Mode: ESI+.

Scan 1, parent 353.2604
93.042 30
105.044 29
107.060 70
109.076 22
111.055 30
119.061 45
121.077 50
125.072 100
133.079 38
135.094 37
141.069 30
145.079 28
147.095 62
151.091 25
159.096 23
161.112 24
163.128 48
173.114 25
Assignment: Small ions: 141.069 C11H9+, 111.055 C5H7N2O+, 109.076 C6H9N2+, 107.060 C6H7N2+. Observed at 4.5 min.

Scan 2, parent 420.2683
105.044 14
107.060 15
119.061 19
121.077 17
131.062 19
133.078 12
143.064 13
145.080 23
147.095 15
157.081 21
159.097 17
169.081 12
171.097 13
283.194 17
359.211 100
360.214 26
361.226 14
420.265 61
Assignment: Small ions: 107.060 C6H7N2+. Observed at 3.9 min.

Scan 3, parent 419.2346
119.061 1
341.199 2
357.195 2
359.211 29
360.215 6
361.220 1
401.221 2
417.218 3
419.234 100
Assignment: Ranked ion formulas (unconfirmed): C26H31N2O3+ (score 0.41, explains 48%). Observed at 3.9 min.

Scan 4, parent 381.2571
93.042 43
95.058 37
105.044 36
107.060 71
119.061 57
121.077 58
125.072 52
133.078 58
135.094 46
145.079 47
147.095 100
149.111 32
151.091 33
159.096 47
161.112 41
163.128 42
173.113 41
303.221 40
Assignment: Small ions: 119.061 C7H7N2+. Observed at 4.2 min.

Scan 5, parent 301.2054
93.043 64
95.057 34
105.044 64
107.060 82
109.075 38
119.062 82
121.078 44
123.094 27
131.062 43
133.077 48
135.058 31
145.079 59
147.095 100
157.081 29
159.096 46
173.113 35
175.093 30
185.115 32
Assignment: Small ions: 109.075 C6H9N2+. Observed at 0.9 min.

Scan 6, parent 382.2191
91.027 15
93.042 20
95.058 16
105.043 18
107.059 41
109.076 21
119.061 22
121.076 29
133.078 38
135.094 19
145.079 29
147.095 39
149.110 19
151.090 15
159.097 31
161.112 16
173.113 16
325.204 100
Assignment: Small ions: 109.076 C6H9N2+. Observed at 5.1 min.

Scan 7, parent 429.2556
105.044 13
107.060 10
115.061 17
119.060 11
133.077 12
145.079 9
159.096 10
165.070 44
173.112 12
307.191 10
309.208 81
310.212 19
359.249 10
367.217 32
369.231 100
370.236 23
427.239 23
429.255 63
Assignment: Small ions: 165.070 C13H9+, 107.060 C6H7N2+. Observed at 5.5 min.

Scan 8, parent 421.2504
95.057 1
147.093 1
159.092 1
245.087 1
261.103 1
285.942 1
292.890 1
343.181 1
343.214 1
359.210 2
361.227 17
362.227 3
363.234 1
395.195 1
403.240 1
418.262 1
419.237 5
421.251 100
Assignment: Ranked ion formulas (unconfirmed): C26H33N2O3+ (score 0.20, explains 38%). Observed at 1.6 min.

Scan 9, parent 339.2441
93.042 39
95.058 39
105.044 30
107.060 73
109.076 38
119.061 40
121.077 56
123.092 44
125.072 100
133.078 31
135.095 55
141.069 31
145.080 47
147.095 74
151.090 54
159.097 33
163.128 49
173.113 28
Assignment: Small ions: 119.061 C7H7N2+, 109.076 C6H9N2+, 107.060 C6H7N2+. Observed at 2.1 min.

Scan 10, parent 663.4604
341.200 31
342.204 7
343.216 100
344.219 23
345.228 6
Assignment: Ranked ion formulas (unconfirmed): C37H63N2O8+ (score 0.09, explains 90%). Observed at 4.7 min.

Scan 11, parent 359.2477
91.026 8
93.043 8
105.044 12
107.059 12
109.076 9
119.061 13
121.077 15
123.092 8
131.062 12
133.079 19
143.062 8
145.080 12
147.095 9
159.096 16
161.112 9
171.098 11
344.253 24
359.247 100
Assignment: Small ions: 123.092 C7H11N2+, 119.061 C7H7N2+, 109.076 C6H9N2+. Observed at 6.1 min.

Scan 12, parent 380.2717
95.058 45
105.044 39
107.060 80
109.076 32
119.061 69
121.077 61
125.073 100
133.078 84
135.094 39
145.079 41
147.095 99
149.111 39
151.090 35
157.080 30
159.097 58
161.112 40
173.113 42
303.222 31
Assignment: Small ions: 109.076 C6H9N2+. Observed at 3.9 min.

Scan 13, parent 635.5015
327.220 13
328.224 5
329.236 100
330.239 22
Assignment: Ranked ion formulas (unconfirmed): C37H67N2O6+ (score 0.22, explains 100%). Observed at 5.7 min.

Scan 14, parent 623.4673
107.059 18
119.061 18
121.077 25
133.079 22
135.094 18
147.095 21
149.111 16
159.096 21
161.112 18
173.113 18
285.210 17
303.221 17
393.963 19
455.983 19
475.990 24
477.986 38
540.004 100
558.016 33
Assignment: Small ions: 119.061 C7H7N2+. Observed at 3.8 min.

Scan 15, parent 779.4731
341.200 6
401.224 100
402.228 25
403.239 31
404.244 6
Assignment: Best ion formula, uncertain: C44H68NaO10+. Confidence 0.71. Observed at 3.7 min.

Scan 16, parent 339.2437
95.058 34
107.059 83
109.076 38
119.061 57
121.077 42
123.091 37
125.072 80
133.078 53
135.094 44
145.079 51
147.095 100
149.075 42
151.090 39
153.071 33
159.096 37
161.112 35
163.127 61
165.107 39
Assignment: Small ions: 123.091 C7H11N2+, 109.076 C6H9N2+. Observed at 2.9 min.

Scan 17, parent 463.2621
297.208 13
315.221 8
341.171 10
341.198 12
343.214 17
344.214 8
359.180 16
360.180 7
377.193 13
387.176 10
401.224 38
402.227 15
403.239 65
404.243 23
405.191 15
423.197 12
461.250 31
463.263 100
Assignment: No confident match or formula. Observed at 3.5 min.

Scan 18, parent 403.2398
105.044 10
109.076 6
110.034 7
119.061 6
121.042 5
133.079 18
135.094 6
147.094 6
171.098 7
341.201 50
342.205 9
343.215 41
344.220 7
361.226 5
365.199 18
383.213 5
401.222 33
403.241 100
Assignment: Small ions: 119.061 C7H7N2+, 109.076 C6H9N2+. Observed at 2.9 min.

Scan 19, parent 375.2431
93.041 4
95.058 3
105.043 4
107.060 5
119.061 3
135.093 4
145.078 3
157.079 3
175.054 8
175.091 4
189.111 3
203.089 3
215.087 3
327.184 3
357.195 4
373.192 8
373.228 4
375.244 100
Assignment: Small ions: 107.060 C6H7N2+. Observed at 3.8 min.

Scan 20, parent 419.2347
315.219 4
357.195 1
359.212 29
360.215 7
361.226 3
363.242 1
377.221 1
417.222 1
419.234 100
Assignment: Losses from the precursor: C2H4O2 to 359.212. Ranked ion formulas (unconfirmed): C26H31N2O3+ (score 0.18, explains 56%). Observed at 3.3 min.

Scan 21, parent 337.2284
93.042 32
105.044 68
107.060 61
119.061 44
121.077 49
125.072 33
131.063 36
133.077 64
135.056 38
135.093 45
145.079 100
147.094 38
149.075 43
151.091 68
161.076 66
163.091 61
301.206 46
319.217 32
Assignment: Losses from the precursor: H2O to 319.217, 2 H2O to 301.206. Observed at 2.3 min.

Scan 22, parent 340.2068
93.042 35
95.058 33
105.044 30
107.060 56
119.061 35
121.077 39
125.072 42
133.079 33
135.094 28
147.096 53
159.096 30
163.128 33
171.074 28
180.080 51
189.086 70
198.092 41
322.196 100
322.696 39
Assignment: Losses from the precursor: H2O to 322.196. Small ions: 119.061 C7H7N2+. Observed at 3.8 min.

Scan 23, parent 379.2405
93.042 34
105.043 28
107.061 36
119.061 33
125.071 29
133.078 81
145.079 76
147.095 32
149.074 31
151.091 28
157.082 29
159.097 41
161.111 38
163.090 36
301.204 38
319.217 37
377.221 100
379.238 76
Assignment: Small ions: 125.071 C6H9N2O+, 107.061 C6H7N2+. Observed at 2.2 min.

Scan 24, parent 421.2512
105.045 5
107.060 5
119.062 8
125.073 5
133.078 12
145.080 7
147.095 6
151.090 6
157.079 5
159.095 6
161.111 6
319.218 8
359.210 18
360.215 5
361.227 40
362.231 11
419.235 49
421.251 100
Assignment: Small ions: 105.045 C6H5N2+. Observed at 4.0 min.

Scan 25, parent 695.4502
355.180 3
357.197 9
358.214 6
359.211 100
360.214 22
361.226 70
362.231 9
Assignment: Ranked ion formulas (unconfirmed): C32H70N2NaO8P2+ (score 0.09, explains 97%). Observed at 3.2 min.

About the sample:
Organism or sample type: Sarcophyton glaucum
Acquired on: maXis
Strain: S. glaucum clade D
Extract: dichloromethane-methanol (1:1)
Latitude and longitude as deposited: 7.34 N, 134.43 E
Material: soft coral crude extract
Method: C18 reverse phase, ESI positive, maXis
Setting: Pinchers
Project: Sarcophyton coral samples from Palau
